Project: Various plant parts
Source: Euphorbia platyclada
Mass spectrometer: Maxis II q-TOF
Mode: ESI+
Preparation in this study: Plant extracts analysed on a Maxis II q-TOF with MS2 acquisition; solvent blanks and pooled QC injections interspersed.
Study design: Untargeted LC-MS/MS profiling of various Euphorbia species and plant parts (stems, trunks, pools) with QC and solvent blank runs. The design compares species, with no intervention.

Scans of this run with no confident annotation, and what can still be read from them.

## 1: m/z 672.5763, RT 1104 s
pic 95.085 / 9 C7H11+; pic 109.101 / 10 C8H13+; pic 245.223 / 7; pic 263.236 / 20 C18H31O+; pic 267.265 / 6 C18H35O+; pic 337.271 / 73 C21H37O3+; pic 338.276 / 5; pic 341.303 / 100 C21H41O3+; pic 342.307 / 11; pic 408.364 / 5; pic 495.399 / 55; pic 496.406 / 6; pic 603.535 / 37; pic 604.532 / 9 C38H70NO4+ (CH8O3 lost)
Identity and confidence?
Best ion formula, uncertain: C39H78NO7+.

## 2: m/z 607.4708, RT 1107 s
pic 95.085 / 16 C7H11+; pic 147.117 / 20 C11H15+; pic 149.132 / 19; pic 159.114 / 18; pic 177.052 / 64 C10H9O3+; pic 191.176 / 34; pic 203.177 / 25; pic 217.191 / 18; pic 229.194 / 19 C17H25+; pic 299.268 / 16; pic 325.286 / 71 C24H37+; pic 407.363 / 75 C30H47+; pic 441.371 / 100 C30H49O2+ (C10H14O2 lost); pic 442.367 / 16
Which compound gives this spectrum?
Best ion formula, uncertain: C40H63O4+. Another ion of the same compound would help confirm this. (p = 0.53)

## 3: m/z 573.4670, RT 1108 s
pic 95.084 / 10 C7H11+; pic 107.048 / 9 C7H7O+; pic 109.100 / 14 C8H13+; pic 133.099 / 20; pic 135.116 / 18 C10H15+; pic 149.094 / 21; pic 177.163 / 9; pic 187.147 / 9 C14H19+; pic 189.160 / 15; pic 191.176 / 100; pic 203.178 / 13; pic 217.193 / 34; pic 229.191 / 14; pic 407.364 / 51 C30H47+ (C10H14O2 lost)
Best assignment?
Likely formula C40H60O2 ([M+H]+, ion C40H61O2+). Likely class: Prenol lipids. (p = 0.83)

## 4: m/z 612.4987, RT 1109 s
pic 95.084 / 5 C7H11+; pic 137.131 / 8; pic 169.083 / 19; pic 179.175 / 6; pic 187.094 / 63; pic 189.160 / 6; pic 191.178 / 11; pic 203.178 / 14; pic 205.194 / 20; pic 217.192 / 7; pic 219.208 / 7 C16H27+; pic 229.192 / 20; pic 409.379 / 100 C30H49+; pic 410.382 / 17
Which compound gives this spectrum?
Likely formula C39H62O4 ([M+NH4]+, ion C39H66NO4+). (p = 0.86)

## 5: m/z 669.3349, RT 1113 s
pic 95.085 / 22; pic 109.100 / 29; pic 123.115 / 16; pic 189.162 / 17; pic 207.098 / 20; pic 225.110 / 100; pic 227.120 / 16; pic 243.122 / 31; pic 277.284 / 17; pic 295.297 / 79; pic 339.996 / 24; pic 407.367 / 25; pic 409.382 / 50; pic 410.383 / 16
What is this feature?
Candidate ion formulas, none certain: C32H55NaO11P+, score 0.29.

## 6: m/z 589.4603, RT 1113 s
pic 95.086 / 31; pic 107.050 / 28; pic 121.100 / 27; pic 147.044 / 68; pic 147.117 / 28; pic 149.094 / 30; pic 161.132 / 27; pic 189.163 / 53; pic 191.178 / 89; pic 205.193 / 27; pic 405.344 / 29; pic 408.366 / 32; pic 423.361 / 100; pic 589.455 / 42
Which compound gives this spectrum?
Fragments with one fitting formula: 95.086 C7H11+.

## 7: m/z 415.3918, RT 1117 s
pic 95.085 / 32 C7H11+; pic 109.099 / 24; pic 123.115 / 20 C9H15+; pic 137.132 / 23; pic 151.073 / 81; pic 151.148 / 20 C11H19+; pic 163.144 / 20; pic 177.164 / 17; pic 179.181 / 14 C13H23+; pic 191.104 / 19; pic 205.192 / 100; pic 219.206 / 16; pic 397.374 / 27; pic 415.388 / 76 C29H51O+ (precursor)
Identity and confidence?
Best ion formula, uncertain: C29H51O+. (p = 0.54).
Ranked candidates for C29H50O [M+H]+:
- COC1CCC2(C)C3CCC4(C)C(C(C)CC=C(C)C)CCC4C3CCC2C1(C)C, p=0.13
- CC(C)C1CCC2(C)CCC3(C)C(CCC4C5(C)CCC(O)C(C)C5CCC43C)C12, p=0.07
- other, p=0.80

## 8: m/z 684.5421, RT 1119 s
pic 149.059 / 15 C9H9O2+; pic 177.052 / 9 C10H9O3+; pic 195.063 / 4; pic 221.043 / 13 C11H9O5+; pic 239.053 / 100 C11H11O6+; pic 240.053 / 6; pic 257.063 / 25 C11H13O7+; pic 295.115 / 38 C15H19O6+; pic 313.125 / 80; pic 351.178 / 12 C19H27O6+; pic 369.187 / 7; pic 425.248 / 51; pic 426.254 / 6; pic 537.373 / 9
What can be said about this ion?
Best ion formula, uncertain: C39H74NO8+. (p = 0.65)

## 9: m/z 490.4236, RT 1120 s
pic 97.104 / 2; pic 111.115 / 4; pic 135.078 / 2; pic 149.095 / 3; pic 165.091 / 4 C10H13O2+; pic 195.102 / 6 C11H15O3+; pic 207.099 / 83 C12H15O3+; pic 208.104 / 10; pic 473.394 / 100 C31H53O3+ (NH3 lost); pic 474.400 / 20; pic 490.422 / 5 C31H56NO3+ (precursor)
What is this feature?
[M+NH4]+ of C31H52O3; probably alpha-TOCHOPHERYL ACETATE, CC(=O)Oc1c(C)c(C)c2c(c1C)CCC(C)(CCCC(C)CCCC(C)CCCC(C)C)O2 or a near isomer. Likely class: Prenol lipids. (p = 0.77).
Ranked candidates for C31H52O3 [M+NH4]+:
- alpha-TOCHOPHERYL ACETATE, CC(=O)Oc1c(C)c(C)c2c(c1C)CCC(C)(CCCC(C)CCCC(C)CCCC(C)C)O2, p=0.77
- other, p=0.23

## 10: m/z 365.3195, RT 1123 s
pic 81.072 / 9; pic 123.114 / 8; pic 147.115 / 20 C11H15+; pic 149.129 / 14; pic 161.131 / 16; pic 163.144 / 10; pic 175.146 / 30 C13H19+ (C14H22 lost); pic 177.162 / 10; pic 187.152 / 12; pic 189.161 / 34; pic 191.177 / 9; pic 203.175 / 10; pic 215.178 / 14 C16H23+ (C11H18 lost); pic 365.319 / 100 C27H41+ (precursor)
Identity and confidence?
Best ion formula, uncertain: C27H41+. Another ion of the same compound would help confirm this. (p = 0.81)

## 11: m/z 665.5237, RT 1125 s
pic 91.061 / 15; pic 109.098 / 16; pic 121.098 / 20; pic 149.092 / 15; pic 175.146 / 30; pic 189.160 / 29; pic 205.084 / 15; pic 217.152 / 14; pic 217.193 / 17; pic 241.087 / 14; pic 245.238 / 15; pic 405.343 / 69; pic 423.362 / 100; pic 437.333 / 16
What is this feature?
Unassigned.

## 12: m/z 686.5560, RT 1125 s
pic 169.048 / 11 C8H9O4+; pic 195.065 / 6 C10H11O4+; pic 197.081 / 9 C10H13O4+; pic 223.060 / 9 C11H11O5+; pic 239.057 / 4; pic 241.070 / 100 C11H13O6+; pic 242.071 / 7; pic 259.080 / 9 C11H15O7+; pic 297.132 / 35 C15H21O6+; pic 315.142 / 44 C15H23O7+; pic 316.143 / 4; pic 371.205 / 5 C19H31O7+; pic 427.267 / 23; pic 539.388 / 7
What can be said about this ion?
Best ion formula, uncertain: C39H76NO8+. (p = 0.59)

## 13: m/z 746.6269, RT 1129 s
pic 165.127 / 38 C11H17O+; pic 181.120 / 26 C11H17O2+; pic 191.182 / 38; pic 203.179 / 50; pic 249.186 / 23 C16H25O2+; pic 269.225 / 31 C20H29+; pic 287.235 / 24 C20H31O+; pic 379.300 / 22 C27H39O+; pic 397.310 / 59 C27H41O2+; pic 421.348 / 64 C23H49O6+; pic 439.358 / 56; pic 455.347 / 47; pic 695.592 / 100; pic 696.592 / 34 C45H78NO4+ (CH6O2 lost)
Best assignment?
Ion formula C46H84NO6+; adduct and structure open. (p = 0.91)

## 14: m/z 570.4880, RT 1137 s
pic 81.070 / 14 C6H9+; pic 95.084 / 13 C7H11+; pic 109.063 / 19 C7H9O+; pic 127.075 / 88 C7H11O2+; pic 145.085 / 100 C7H13O3+; pic 175.149 / 8 C13H19+; pic 189.168 / 11; pic 191.180 / 8; pic 203.178 / 11; pic 205.195 / 13; pic 229.196 / 18 C17H25+; pic 405.349 / 26; pic 409.382 / 81 C30H49+ (C7H15NO3 lost); pic 410.381 / 13 C29H48N+ (C8H16O3 lost)
What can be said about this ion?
Best ion formula, uncertain: C37H64NO3+. (p = 0.53)

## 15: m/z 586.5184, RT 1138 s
pic 109.100 / 34 C8H13+; pic 123.118 / 10 C9H15+; pic 127.111 / 100 C8H15O+; pic 149.134 / 15; pic 161.133 / 9; pic 189.163 / 15; pic 191.178 / 22; pic 203.179 / 17; pic 217.194 / 20; pic 407.366 / 15; pic 425.377 / 39 C30H49O+ (C8H19NO2 lost); pic 569.493 / 54 C38H65O3+ (NH3 lost); pic 570.491 / 15 C37H64NO3+ (CH4 lost); pic 586.525 / 8 C38H68NO3+ (precursor)
What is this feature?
Best ion formula, uncertain: C38H68NO3+. (p = 0.59)
